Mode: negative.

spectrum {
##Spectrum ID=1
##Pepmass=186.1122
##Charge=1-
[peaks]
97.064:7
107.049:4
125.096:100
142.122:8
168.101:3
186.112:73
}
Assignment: Composition C9H16NO3-; not identified further. A better scan would help confirm this. Elutes at 1.8 min. Collision energy 35.

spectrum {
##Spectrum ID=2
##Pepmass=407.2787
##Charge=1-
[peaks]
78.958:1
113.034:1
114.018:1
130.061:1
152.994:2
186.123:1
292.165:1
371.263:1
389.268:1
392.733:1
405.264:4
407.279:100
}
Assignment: Precursor loses H2O to 389.268. C24H39O5-; most likely C24H40O5 as [M-H]-. No structure assigned. Elutes at 2.1 min. Collision energy 35.

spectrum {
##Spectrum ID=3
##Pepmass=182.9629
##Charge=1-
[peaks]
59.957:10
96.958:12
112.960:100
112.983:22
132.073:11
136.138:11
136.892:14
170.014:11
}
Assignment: Reads as inorganic or metal-containing ion. Elutes at 2.3 min. Collision energy 35.

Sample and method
Source: Mus musculus
Instrument: Thermo Q Exactive Orbitrap
Preparation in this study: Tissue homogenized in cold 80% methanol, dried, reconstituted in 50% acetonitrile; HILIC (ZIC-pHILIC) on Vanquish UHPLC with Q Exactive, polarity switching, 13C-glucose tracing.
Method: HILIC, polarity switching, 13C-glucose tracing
Material: placenta
Genotype: Akita (diabetic dam)
Sample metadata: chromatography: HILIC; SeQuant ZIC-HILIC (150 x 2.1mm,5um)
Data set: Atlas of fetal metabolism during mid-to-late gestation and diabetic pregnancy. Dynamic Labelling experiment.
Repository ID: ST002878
